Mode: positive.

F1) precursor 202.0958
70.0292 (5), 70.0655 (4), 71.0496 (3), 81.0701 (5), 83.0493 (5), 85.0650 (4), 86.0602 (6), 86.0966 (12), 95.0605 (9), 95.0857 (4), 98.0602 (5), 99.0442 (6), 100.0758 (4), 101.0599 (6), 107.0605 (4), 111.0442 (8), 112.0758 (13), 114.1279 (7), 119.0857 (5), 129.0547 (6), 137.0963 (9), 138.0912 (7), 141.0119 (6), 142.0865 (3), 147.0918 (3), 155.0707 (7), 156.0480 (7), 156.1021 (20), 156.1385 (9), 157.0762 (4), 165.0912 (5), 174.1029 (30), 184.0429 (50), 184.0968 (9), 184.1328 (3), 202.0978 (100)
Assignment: Small ions: 157.0762 C10H9N2+, 156.1021 C8H14NO2+, 155.0707 C8H11O3+, 147.0918 C9H11N2+, 142.0865 C7H12NO2+, 137.0963 C9H13O+, 119.0857 C9H11+, 112.0758 C6H10NO+, 107.0605 C6H7N2+, 100.0758 C5H10NO+, 98.0602 C5H8NO+, 95.0857 C7H11+, 95.0605 C5H7N2+, 86.0966 C5H12N+, 86.0602 C4H8NO+, 85.0650 C5H9O+, 83.0493 C5H7O+, 81.0701 C6H9+, 71.0496 C4H7O+, 70.0655 C4H8N+, 70.0292 C3H4NO+. Commonly read as 86.0966 (leucine or isoleucine immonium), though other structures fit. Eluted at 0.9 min.

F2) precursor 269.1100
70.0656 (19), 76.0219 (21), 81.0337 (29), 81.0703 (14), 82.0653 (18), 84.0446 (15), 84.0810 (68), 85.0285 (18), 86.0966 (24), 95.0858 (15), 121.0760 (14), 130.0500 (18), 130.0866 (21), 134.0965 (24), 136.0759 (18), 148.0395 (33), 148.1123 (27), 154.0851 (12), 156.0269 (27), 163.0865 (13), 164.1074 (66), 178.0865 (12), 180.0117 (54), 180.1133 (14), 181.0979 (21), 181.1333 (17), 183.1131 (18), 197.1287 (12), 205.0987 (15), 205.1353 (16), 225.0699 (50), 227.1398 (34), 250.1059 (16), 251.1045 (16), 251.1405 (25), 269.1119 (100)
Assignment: C10H18N2NaO5+; most likely C10H18N2O5 as [M+Na]+. No structure assigned. This ion alone may not settle the call. Estimated probability 0.79. Eluted at 0.9 min.
Peak formulas, by exact mass: 269.1119 = C10H18N2NaO5+ (precursor); 183.1131 = C9H15N2O2+; 181.0979 = C9H13N2O2+; 178.0865 = C10H12NO2+; 163.0865 = C9H11N2O+; 156.0269 = C4H7NNaO4+; 148.0395 = C8H6NO2+; 136.0759 = C8H10NO+; 134.0965 = C9H12N+; 130.0866 = C6H12NO2+; 130.0500 = C5H8NO3+; 121.0760 = C7H9N2+; 95.0858 = C7H11+; 86.0966 = C5H12N+; 85.0285 = C4H5O2+; 84.0810 = C5H10N+; 84.0446 = C4H6NO+; 82.0653 = C5H8N+; 81.0703 = C6H9+; 81.0337 = C5H5O+; 70.0656 = C4H8N+

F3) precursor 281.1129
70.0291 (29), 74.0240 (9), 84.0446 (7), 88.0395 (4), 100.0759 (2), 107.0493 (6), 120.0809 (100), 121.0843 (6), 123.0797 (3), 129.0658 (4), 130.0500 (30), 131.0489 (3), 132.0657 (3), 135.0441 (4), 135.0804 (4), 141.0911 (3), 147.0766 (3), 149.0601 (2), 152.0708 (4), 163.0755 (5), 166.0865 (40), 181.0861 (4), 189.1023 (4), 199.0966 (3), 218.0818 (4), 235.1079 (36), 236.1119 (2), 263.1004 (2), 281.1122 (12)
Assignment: [M+H]+ of C13H16N2O5; best candidate, uncertain: beta-aspartyl-phenylalanine, NC(CC(=O)NC(Cc1ccccc1)C(=O)O)C(=O)O. Estimated probability 0.59. Eluted at 0.9 min.
Possible structures for C13H16N2O5 [M+H]+ (probability): beta-aspartyl-phenylalanine, NC(CC(=O)NC(Cc1ccccc1)C(=O)O)C(=O)O: 0.59; Asp-Phe, NC(CC(=O)O)C(=O)NC(Cc1ccccc1)C(=O)O: 0.05; not listed: 0.36
Peak formulas, by exact mass: 281.1122 = C13H17N2O5+ (precursor); 235.1079 = C12H15N2O3+; 189.1023 = C11H13N2O+; 166.0865 = C9H12NO2+; 163.0755 = C10H11O2+; 152.0708 = C8H10NO2+; 135.0804 = C9H11O+; 130.0500 = C5H8NO3+; 129.0658 = C5H9N2O2+; 120.0809 = C8H10N+; 107.0493 = C7H7O+; 84.0446 = C4H6NO+; 74.0240 = C2H4NO2+; 70.0291 = C3H4NO+

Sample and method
Source: Homo sapiens
MS platform: Q Exactive
Method: C18 positive ESI, Q Exactive
Clinical group: healthy
Extract: methanol
Material: urine
Project: Amerindians UrbanizationGradient
